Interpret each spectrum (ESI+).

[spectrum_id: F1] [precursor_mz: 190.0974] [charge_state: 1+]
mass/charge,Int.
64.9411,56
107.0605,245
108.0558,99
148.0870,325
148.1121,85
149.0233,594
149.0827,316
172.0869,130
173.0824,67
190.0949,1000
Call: Mass differences fit H2O to 172.0869, C2H2O to 148.0870. RT = 9.3 min

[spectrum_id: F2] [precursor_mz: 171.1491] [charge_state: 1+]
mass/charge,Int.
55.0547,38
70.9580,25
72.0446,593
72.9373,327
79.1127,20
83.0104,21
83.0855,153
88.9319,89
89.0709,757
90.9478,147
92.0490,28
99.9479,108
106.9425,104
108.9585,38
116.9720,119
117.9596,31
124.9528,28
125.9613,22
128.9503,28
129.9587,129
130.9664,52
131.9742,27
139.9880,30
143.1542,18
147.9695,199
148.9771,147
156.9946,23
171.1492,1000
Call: Ion formula probably C9H19N2O+. The call may need more than this one scan. Estimated probability 0.68. RT = 9.3 min.
Peak formulas, by exact mass: 55.0547 C4H7+; 72.0446 C3H6NO+; 83.0855 C6H11+; 89.0709 C3H9N2O+; 171.1492 precursor
Structure candidates for C9H18N2O [M+H]+, most likely first: 3-Cyclohexyl-1,1-dimethylurea, CN(C)C(=O)NC1CCCCC1 (0.37); something else (0.63)

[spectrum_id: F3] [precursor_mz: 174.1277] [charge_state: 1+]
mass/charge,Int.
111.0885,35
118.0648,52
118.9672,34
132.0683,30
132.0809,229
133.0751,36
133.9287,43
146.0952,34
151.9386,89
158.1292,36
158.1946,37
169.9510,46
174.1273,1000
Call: Ion C12H16N+, likely [M+H]+ of C12H15N; structure open. RT = 9.3 min

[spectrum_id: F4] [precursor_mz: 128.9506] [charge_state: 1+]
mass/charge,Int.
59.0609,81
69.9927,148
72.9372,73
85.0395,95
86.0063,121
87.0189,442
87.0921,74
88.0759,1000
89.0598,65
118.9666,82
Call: Reads as inorganic or metal-containing ion. A better scan would help confirm this. Estimated probability 0.78. RT = 9.3 min

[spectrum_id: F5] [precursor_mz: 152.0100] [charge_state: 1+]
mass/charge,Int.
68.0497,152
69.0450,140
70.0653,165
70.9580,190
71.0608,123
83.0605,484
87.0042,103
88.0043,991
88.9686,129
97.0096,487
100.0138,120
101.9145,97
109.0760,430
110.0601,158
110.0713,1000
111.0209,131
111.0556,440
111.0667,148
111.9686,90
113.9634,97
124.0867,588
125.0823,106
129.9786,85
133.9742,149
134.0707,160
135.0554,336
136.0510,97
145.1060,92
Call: Not annotated. RT = 9.3 min

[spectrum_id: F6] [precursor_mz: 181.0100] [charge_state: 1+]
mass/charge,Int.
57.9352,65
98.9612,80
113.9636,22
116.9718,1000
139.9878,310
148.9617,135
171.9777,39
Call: Reads as inorganic or metal-containing ion. Estimated probability 0.80. RT = 9.3 min

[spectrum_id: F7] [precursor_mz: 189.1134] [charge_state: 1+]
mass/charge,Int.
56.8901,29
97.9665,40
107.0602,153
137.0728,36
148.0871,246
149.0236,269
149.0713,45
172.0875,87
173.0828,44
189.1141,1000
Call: The ion is C10H13N4+. Estimated probability 1.00. RT = 9.3 min.
Peak formulas, by exact mass: 107.0602 C6H7N2+; 148.0871 C8H10N3+; 172.0875 C10H10N3+; 173.0828 C9H9N4+; 189.1141 precursor

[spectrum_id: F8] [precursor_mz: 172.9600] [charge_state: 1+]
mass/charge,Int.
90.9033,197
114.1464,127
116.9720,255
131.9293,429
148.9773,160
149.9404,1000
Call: Reads as inorganic or metal-containing ion. Estimated probability 0.80. RT = 9.4 min

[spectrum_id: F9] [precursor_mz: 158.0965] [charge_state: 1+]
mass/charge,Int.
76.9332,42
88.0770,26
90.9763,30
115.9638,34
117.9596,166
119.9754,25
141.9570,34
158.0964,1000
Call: Reads as inorganic or metal-containing ion. A better scan would help confirm this. Estimated probability 0.78. RT = 9.4 min

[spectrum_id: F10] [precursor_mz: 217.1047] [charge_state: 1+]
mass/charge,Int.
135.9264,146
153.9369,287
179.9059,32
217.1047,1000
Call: Reads as inorganic or metal-containing ion. A better scan would help confirm this. Estimated probability 0.78. RT = 9.4 min

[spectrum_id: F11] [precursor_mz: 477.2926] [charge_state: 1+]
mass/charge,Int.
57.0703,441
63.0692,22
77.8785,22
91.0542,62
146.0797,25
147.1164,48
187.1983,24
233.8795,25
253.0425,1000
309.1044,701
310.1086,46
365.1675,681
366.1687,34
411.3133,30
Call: Ion formula probably C28H43FO3P+. Estimated probability 0.62. RT = 9.4 min.
Peak formulas, by exact mass: 57.0703 C4H9+; 91.0542 C7H7+; 147.1164 C11H15+; 253.0425 C12H11FO3P+; 309.1044 C16H19FO3P+; 365.1675 C20H27FO3P+
Structure candidates for C28H42FO3P [M+H]+, most likely first: CC(C)(C)c1ccc(OP(=O)(F)Oc2ccc(C(C)(C)C)cc2C(C)(C)C)c(C(C)(C)C)c1 (0.49); something else (0.51)

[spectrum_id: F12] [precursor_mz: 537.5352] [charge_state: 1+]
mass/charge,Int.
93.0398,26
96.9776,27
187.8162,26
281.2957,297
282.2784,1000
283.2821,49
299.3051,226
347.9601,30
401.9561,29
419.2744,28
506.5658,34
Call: [M+H]+ of C34H68N2O2; a weak lead is N-[2-(hexadecanoylamino)ethyl]hexadecanamide, CCCCCCCCCCCCCCCC(=O)NCCNC(=O)CCCCCCCCCCCCCCC or something close to it. Likely class: Fatty Acyls. Estimated probability 0.67. RT = 9.5 min.
Peak formulas, by exact mass: 281.2957 C18H37N2+; 282.2784 C18H36NO+; 299.3051 C18H39N2O+
Structure candidates for C34H68N2O2 [M+H]+, most likely first: N-[2-(hexadecanoylamino)ethyl]hexadecanamide, CCCCCCCCCCCCCCCC(=O)NCCNC(=O)CCCCCCCCCCCCCCC (0.67); something else (0.33)

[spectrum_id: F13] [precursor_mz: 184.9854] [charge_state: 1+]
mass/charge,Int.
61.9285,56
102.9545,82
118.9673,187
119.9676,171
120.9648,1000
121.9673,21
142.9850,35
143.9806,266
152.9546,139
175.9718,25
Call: Reads as inorganic or metal-containing ion. Estimated probability 0.80. RT = 9.5 min

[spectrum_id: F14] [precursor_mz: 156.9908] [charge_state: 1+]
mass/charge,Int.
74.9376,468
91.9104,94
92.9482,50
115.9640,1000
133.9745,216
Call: Reads as inorganic or metal-containing ion. Estimated probability 0.80. RT = 9.6 min

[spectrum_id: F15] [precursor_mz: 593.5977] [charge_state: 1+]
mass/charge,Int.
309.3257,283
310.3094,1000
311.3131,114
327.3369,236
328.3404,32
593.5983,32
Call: Likely CCCCCCCCCCCCCCCCCC(=O)NCCNC(=O)CCCCCCCCCCCCCCCCC or a close isomer (C38H76N2O2, [M+H]+). Estimated probability 0.75. RT = 9.6 min.
Peak formulas, by exact mass: 309.3257 C20H41N2+; 310.3094 C20H40NO+; 327.3369 C20H43N2O+; 593.5983 precursor
Structure candidates for C38H76N2O2 [M+H]+, most likely first: CCCCCCCCCCCCCCCCCC(=O)NCCNC(=O)CCCCCCCCCCCCCCCCC (0.75); something else (0.25)

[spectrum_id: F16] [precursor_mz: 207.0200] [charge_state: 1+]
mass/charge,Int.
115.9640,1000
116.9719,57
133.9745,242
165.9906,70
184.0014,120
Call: Reads as inorganic or metal-containing ion. A better scan would help confirm this. Estimated probability 0.78. RT = 9.6 min

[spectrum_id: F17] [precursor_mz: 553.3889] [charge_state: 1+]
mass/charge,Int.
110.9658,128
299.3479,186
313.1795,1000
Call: Likely CCCCCCCCCCCCOC(=O)CCSCCC(=O)OCCCCCCC(O)CCCCC or a close isomer (C30H58O5S, [M+Na]+). Another ion of the same compound would help confirm this. Estimated probability 0.81. RT = 9.7 min.
Peak formulas, by exact mass: 313.1795 C15H30NaO3S+

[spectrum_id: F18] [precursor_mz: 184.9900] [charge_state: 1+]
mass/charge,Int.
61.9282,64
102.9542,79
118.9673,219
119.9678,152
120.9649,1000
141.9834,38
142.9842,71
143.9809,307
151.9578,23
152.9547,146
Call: Reads as inorganic or metal-containing ion. Estimated probability 0.80. RT = 9.7 min

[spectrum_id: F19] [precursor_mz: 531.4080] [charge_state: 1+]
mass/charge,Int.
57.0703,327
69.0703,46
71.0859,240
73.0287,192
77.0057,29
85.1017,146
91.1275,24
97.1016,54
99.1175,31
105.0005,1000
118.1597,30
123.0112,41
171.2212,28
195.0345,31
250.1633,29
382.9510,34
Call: Likely CCCCCCCCCCCCOC(=O)CCSCCC(=O)OCCCCCCC(O)CCCCC or a close isomer (C30H58O5S, [M+H]+). Likely class: Carboxylic acids and derivatives. Estimated probability 0.85. RT = 9.7 min.
Peak formulas, by exact mass: 57.0703 C4H9+; 69.0703 C5H9+; 71.0859 C5H11+; 73.0287 C3H5O2+; 85.1017 C6H13+; 97.1016 C7H13+; 105.0005 C3H5O2S+; 123.0112 C3H7O3S+
Structure candidates for C30H58O5S [M+H]+, most likely first: Didodecyl 3,3'-sulphinylbispropionate, CCCCCCCCCCCCOC(=O)CC[S+]([O-])CCC(=O)OCCCCCCCCCCCC (0.30); CCCCCCCCCCCCOC(=O)CCSCCC(=O)OCCCCCCC(O)CCCCC (0.05); CCCCCCCCCCCCOC(=O)CCSCC(O)C(=O)OCCCCCCCCCCCC (0.04); CC(C)CCCCCCCCCOC(=O)CC[S+]([O-])CCC(=O)OCCCCCCCCCC(C)C (in silico) (0.03); CCCCCCCCCCCCOC(=O)CCSCCC(=O)OCCCCCCCCCCCCO (in silico) (0.03); something else (0.55)

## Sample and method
Instrument: Q Exactive
Sample: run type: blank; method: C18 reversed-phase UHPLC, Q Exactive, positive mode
Study: SEED - Rat Cecum
